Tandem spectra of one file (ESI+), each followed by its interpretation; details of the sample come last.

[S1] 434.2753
99.0809 / 326 "C6H11O+"; 109.1016 / 545 "C8H13+"; 125.0963 / 482 "C8H13O+"; 149.1325 / 329 "C11H17+"; 155.1066 / 453 "C9H15O2+"; 173.1173 / 1000 "C9H17O3+"; 187.1329 / 790 "C10H19O3+"; 195.1379 / 403 "C12H19O2+"
203.1276 / 419 "C10H19O4+"; 277.2162 / 835 "C18H29O2+"
-> Composition C21H40NO8+; not identified further. A better scan would help confirm this. Estimated probability 0.94. RT = 7.1 min

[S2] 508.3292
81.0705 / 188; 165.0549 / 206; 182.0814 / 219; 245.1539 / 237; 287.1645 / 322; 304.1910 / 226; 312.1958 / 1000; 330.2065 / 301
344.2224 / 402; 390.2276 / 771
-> By mass alone: 81.0705 C6H9+. RT = 7.1 min

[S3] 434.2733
97.1016 / 472 "C7H13+"; 99.0809 / 339 "C6H11O+"; 105.0702 / 346 "C8H9+"; 107.0859 / 350 "C8H11+"; 108.0812 / 469; 125.0963 / 766 "C8H13O+"; 135.0806 / 256 "C9H11O+"; 153.0911 / 268 "C9H13O2+"
203.1278 / 1000 "C10H19O4+"; 277.2161 / 764 "C18H29O2+"
-> Best ion formula, uncertain: C21H40NO8+. A better scan would help confirm this. Estimated probability 0.84. RT = 7.2 min

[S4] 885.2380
137.0601 / 81 "C8H9O2+"; 145.0282 / 147 "C9H5O2+"; 147.0438 / 83 "C9H7O2+"; 177.0550 / 425 "C10H9O3+"; 199.0375 / 148 "C10H8NaO3+"; 343.0787 / 494 "C16H16NaO7+"; 381.3118 / 131; 453.1910 / 87
469.1800 / 82; 885.2430 / 1000 "precursor"
-> Tentatively COc1cc(C=CC(=O)OCC2OC(COC(C)=O)(OC3OC(COC(C)=O)C(O)C(OC(C)=O)C3OC(C)=O)C(OC(=O)C=Cc3ccc(O)c(OC)c3)C2O)ccc1O or a related isomer (C40H46O21, [M+Na]+). Class: Carboxylic acids and derivatives. A better scan would help confirm this. Estimated probability 0.52. RT = 7.2 min.
Ranked candidates for C40H46O21 [M+Na]+: COc1cc(C=CC(=O)OCC2OC(COC(C)=O)(OC3OC(COC(C)=O)C(OC(C)=O)C(O)C3OC(C)=O)C(OC(=O)C=Cc3ccc(O)c(OC)c3)C2O)ccc1O, p=0.30; COc1cc(C=CC(=O)OCC2OC(COC(C)=O)(OC3OC(COC(C)=O)C(O)C(OC(C)=O)C3OC(C)=O)C(OC(=O)C=Cc3ccc(O)c(OC)c3)C2O)ccc1O, p=0.15; COc1cc(C=CC(=O)OCC2OC(COC(C)=O)(OC3OC(COC(C)=O)C(OC(C)=O)C(OC(C)=O)C3O)C(OC(=O)C=Cc3ccc(O)c(OC)c3)C2O)ccc1O, p=0.10; COc1cc(C=CC(=O)OCC2OC(CO)(OC3OC(COC(C)=O)C(OC(C)=O)C(OC(C)=O)C3OC(C)=O)C(OC(=O)C=Cc3ccc(O)c(OC)c3)C2O)ccc1O, p=0.05; none of these, p=0.40

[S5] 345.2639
81.0705 / 552 "C6H9+"; 93.0704 / 512 "C7H9+"; 95.0860 / 831 "C7H11+"; 107.0859 / 466 "C8H11+"; 109.1015 / 347 "C8H13+"; 121.1014 / 1000 "C9H13+"; 135.1169 / 769 "C10H15+"; 139.1118 / 329 "C9H15O+"
259.2057 / 386 "C18H27O+"; 277.2162 / 869 "C18H29O2+"
-> Tentatively the lipid FA 18:1;O3 methyl ester (C19H36O5, [M+H]+). Estimated probability 0.53. RT = 7.2 min

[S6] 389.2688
81.0705 / 173 "C6H9+"; 95.0860 / 181 "C7H11+"; 107.0859 / 169 "C8H11+"; 147.1168 / 203 "C11H15+"; 149.0234 / 337 "C8H5O3+"; 159.1168 / 171 "C12H15+"; 161.1325 / 209 "C12H17+"; 213.1637 / 156 "C16H21+"
355.2631 / 1000; 373.2744 / 341
-> Composition C24H37O4+; not identified further. Estimated probability 1.00. RT = 7.3 min

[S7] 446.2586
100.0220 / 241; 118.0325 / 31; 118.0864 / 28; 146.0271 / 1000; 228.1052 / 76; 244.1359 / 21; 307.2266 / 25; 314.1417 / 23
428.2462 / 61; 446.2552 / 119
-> Formula candidates: C22H40NO6S+ 0.25. RT = 7.3 min

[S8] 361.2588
81.0705 / 226 "C6H9+"; 95.0861 / 238 "C7H11+"; 109.1016 / 203 "C8H13+"; 121.1015 / 224 "C9H13+"; 133.1013 / 167 "C10H13+"; 147.1169 / 157 "C11H15+"; 257.1899 / 196 "C18H25O+"; 275.2007 / 1000 "C18H27O2+"
293.2111 / 1000 "C18H29O3+"; 307.2268 / 226 "C19H31O3+"
-> Tentatively the lipid FA 18:1;O4 methyl ester (C19H36O6, [M+H]+). Estimated probability 0.57. RT = 7.3 min

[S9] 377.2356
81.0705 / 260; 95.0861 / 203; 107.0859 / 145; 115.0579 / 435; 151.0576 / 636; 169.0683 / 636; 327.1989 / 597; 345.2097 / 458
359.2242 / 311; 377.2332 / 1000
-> Formula candidates: C19H37O5S+ 0.52. Top candidate: [M+H]+ of C19H36O5S. Under C19H37O5S+: main product ions: 359.2242 C19H35O4S+, 345.2097 C18H33O4S+, 327.1989 C18H31O3S+, 169.0683 C9H13OS+, 151.0576 C9H11S+, 115.0579 C6H11S+, 107.0859 C8H11+, 95.0861 C7H11+, 81.0705 C6H9+. Mass differences fit CH4O to 345.2097. RT = 7.4 min

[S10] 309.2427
81.0705 / 312 "C6H9+"; 93.0704 / 295 "C7H9+"; 95.0860 / 292 "C7H11+"; 99.0809 / 334 "C6H11O+"; 107.0859 / 283 "C8H11+"; 121.1015 / 244 "C9H13+"; 135.1169 / 209 "C10H15+"; 151.1118 / 298 "C10H15O+"
277.2162 / 1000 "C18H29O2+"; 309.2415 / 323 "precursor"
-> Probably FA 18:3;O methyl ester, C19H32O3, as [M+H]+. Estimated probability 0.73. RT = 7.4 min

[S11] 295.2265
81.0705 / 323 "C6H9+"; 93.0704 / 306 "C7H9+"; 95.0861 / 245 "C7H11+"; 99.0810 / 292 "C6H11O+"; 107.0861 / 220 "C8H11+"; 109.1015 / 207 "C8H13+"; 121.1015 / 213 "C9H13+"; 151.1119 / 303 "C10H15O+"
277.2162 / 1000 "C18H29O2+"; 295.2263 / 771 "precursor"
-> Likely formula C18H30O3 ([M+H]+, ion C18H31O3+). Estimated probability 0.95. RT = 7.4 min

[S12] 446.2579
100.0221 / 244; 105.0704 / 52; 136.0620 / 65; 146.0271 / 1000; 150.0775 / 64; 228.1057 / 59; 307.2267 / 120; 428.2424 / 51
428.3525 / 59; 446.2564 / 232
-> Formula candidates: C22H40NO6S+ 0.11. By mass alone: 150.0775 C6H8N5+, 136.0620 C5H6N5+, 105.0704 C8H9+. RT = 7.4 min

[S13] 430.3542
130.1228 / 1000 "C7H16NO+"; 132.0115 / 238; 187.0788 / 122; 200.2010 / 917 "C12H26NO+"; 230.1210 / 529; 230.2115 / 682 "C13H28NO2+"; 286.2376 / 386 "C16H32NO3+"; 316.1577 / 602
412.3426 / 197 "C24H46NO4+"; 430.3536 / 577 "precursor"
-> Best ion formula, uncertain: C24H48NO5+. A better scan would help confirm this. Estimated probability 0.62. RT = 7.5 min

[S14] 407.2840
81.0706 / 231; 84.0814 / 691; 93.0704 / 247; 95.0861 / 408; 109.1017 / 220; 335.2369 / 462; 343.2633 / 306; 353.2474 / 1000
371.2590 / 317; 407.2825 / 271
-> By mass alone: 109.1017 C8H13+, 95.0861 C7H11+, 93.0704 C7H9+, 84.0814 C5H10N+, 81.0706 C6H9+. Often a marker: 84.0814 (lysine or pipecolate immonium); isomers are possible. RT = 7.5 min

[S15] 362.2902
81.0705 / 278 "C6H9+"; 109.1015 / 782 "C8H13+"; 125.0962 / 382 "C8H13O+"; 149.1326 / 301 "C11H17+"; 155.1066 / 994 "C9H15O2+"; 173.1173 / 1000 "C9H17O3+"; 187.1329 / 933 "C10H19O3+"; 195.1380 / 379 "C12H19O2+"
203.1277 / 400 "C10H19O4+"; 277.2161 / 701 "C18H29O2+"
-> Probably FA 19:1;O3, C19H36O5, as [M+NH4]+. Estimated probability 0.79. RT = 7.5 min

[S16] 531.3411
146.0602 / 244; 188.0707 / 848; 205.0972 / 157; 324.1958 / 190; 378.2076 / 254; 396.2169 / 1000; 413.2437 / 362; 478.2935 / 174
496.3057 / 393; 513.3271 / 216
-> Mass differences fit H2O + NH3 to 496.3057. RT = 7.6 min

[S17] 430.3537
130.1228 / 1000 "C7H16NO+"; 132.0115 / 74; 155.1067 / 69 "C9H15O2+"; 173.1174 / 125 "C9H17O3+"; 187.1330 / 86 "C10H19O3+"; 230.1210 / 330; 230.2114 / 172 "C13H28NO2+"; 316.2482 / 376 "C17H34NO4+"
412.3427 / 81 "C24H46NO4+"; 430.3529 / 433 "precursor"
-> Best ion formula, uncertain: C24H48NO5+. A better scan would help confirm this. Estimated probability 0.70. RT = 7.6 min

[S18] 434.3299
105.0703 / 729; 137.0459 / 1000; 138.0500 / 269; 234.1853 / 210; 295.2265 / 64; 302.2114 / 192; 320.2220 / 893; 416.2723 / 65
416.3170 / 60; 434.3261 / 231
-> By mass alone: 137.0459 C5H5N4O+, 105.0703 C8H9+. RT = 7.6 min

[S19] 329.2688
81.0705 / 1000 "C6H9+"; 93.0704 / 266 "C7H9+"; 95.0861 / 793 "C7H11+"; 109.1016 / 441 "C8H13+"; 121.1015 / 373 "C9H13+"; 123.1171 / 566 "C9H15+"; 243.2108 / 237 "C18H27+"; 261.2211 / 315 "C18H29O+"
279.2319 / 690 "C18H31O2+"; 293.2473 / 258 "C19H33O2+"
-> Tentatively the lipid FA 18:1;O2 methyl ester (C19H36O4, [M+H]+). Estimated probability 0.69. RT = 7.7 min

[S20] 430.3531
130.1228 / 1000 "C7H16NO+"; 132.0115 / 50; 187.0788 / 39; 216.1053 / 46; 230.1211 / 247; 230.2115 / 549 "C13H28NO2+"; 302.1422 / 39; 316.2486 / 40 "C17H34NO4+"
412.3423 / 31; 430.3527 / 379 "precursor"
-> Best ion formula, uncertain: C24H48NO5+. A better scan would help confirm this. Estimated probability 0.71. RT = 7.7 min

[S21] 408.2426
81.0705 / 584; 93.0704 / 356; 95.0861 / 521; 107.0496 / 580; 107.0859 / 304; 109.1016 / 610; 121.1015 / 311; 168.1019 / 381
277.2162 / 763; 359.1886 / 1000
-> Formula candidates: C19H38NO6S+ 0.25. By mass alone: 121.1015 C9H13+, 109.1016 C8H13+, 107.0859 C8H11+, 107.0496 C7H7O+, 95.0861 C7H11+, 93.0704 C7H9+, 81.0705 C6H9+. RT = 7.7 min

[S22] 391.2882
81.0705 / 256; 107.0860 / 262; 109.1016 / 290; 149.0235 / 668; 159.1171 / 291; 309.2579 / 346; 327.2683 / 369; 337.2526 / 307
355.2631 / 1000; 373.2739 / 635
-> By mass alone: 159.1171 C12H15+, 109.1016 C8H13+, 107.0860 C8H11+, 81.0705 C6H9+. RT = 7.8 min

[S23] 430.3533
130.1228 / 1000 "C7H16NO+"; 173.1175 / 100 "C9H17O3+"; 187.1330 / 63 "C10H19O3+"; 216.1053 / 141; 230.2116 / 255 "C13H28NO2+"; 302.1421 / 80; 316.2483 / 250 "C17H34NO4+"; 353.2474 / 94
389.2689 / 62; 430.3529 / 361 "precursor"
-> Best ion formula, uncertain: C24H48NO5+. Estimated probability 0.74. RT = 7.8 min

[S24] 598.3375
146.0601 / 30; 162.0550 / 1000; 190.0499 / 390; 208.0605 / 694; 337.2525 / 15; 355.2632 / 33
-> Formula candidates: C34H48NO8+ 0.88. Under C34H48NO8+: fragment formulas: 208.0605 C10H10NO4+, 190.0499 C10H8NO3+, 162.0550 C9H8NO2+. RT = 7.8 min

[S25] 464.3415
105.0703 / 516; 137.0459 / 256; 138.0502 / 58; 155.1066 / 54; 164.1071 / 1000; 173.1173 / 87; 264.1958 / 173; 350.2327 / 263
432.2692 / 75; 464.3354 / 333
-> Formula candidates: C24H50NO5S+ 0.09. By mass alone: 164.1071 C10H14NO+, 155.1066 C9H15O2+, 137.0459 C5H5N4O+, 105.0703 C8H9+. RT = 7.8 min

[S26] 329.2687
81.0705 / 1000 "C6H9+"; 85.1018 / 320 "C6H13+"; 95.0861 / 978 "C7H11+"; 109.1015 / 417 "C8H13+"; 113.0965 / 464 "C7H13O+"; 133.1013 / 321 "C10H13+"; 149.1326 / 339 "C11H17+"; 261.2214 / 369 "C18H29O+"
279.2318 / 962 "C18H31O2+"; 293.2471 / 452 "C19H33O2+"
-> Tentatively the lipid FA 18:1;O2 methyl ester (C19H36O4, [M+H]+). Estimated probability 0.69. RT = 7.9 min

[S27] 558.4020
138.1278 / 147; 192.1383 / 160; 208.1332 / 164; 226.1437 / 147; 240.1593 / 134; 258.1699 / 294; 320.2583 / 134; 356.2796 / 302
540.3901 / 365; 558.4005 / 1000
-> Formula candidates: C30H56NO8+ 0.64. Top candidate: [M+H]+ of C30H55NO8. Under C30H56NO8+: main product ions: 540.3901 C30H54NO7+, 356.2796 C20H38NO4+, 320.2583 C20H34NO2+, 258.1699 C13H24NO4+, 240.1593 C13H22NO3+, 226.1437 C12H20NO3+, 208.1332 C12H18NO2+, 192.1383 C12H18NO+, 138.1278 C9H16N+. RT = 7.9 min

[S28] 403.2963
81.0705 / 159 "C6H9+"; 114.0917 / 439 "C6H12NO+"; 131.1181 / 239 "C6H15N2O+"; 147.0805 / 197 "C10H11O+"; 175.0755 / 216 "C11H11O2+"; 245.1902 / 146 "C17H25O+"; 255.1744 / 138 "C18H23O+"; 273.1851 / 211 "C18H25O2+"
344.2583 / 246 "C22H34NO2+"; 403.2956 / 1000 "precursor"
-> Best ion formula, uncertain: C24H39N2O3+. Estimated probability 0.52. RT = 7.9 min

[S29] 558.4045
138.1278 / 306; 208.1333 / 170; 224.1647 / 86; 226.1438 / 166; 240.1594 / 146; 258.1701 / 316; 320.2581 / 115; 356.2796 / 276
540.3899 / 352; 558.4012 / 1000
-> By mass alone: 138.1278 C9H16N+. RT = 8.0 min

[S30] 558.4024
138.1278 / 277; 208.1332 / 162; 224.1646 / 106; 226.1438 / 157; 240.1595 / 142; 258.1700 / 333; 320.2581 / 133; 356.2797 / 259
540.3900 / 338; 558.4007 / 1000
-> Formula candidates: C30H56NO8+ 0.61. Top candidate: [M+H]+ of C30H55NO8. Under C30H56NO8+: fragment formulas: 540.3900 C30H54NO7+, 356.2797 C20H38NO4+, 320.2581 C20H34NO2+, 258.1700 C13H24NO4+, 240.1595 C13H22NO3+, 226.1438 C12H20NO3+, 224.1646 C13H22NO2+, 208.1332 C12H18NO2+, 138.1278 C9H16N+. RT = 8.0 min

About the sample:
Organism: Mus musculus
Instrument: Q Exactive
Study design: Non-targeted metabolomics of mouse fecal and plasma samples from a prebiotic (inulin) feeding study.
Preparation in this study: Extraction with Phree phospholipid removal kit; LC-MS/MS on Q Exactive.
Sample: extract: Phree phospholipid removal kit; material: feces; treatment: inulin prebiotic
Project: Plasma and Fecal Samples
Accession: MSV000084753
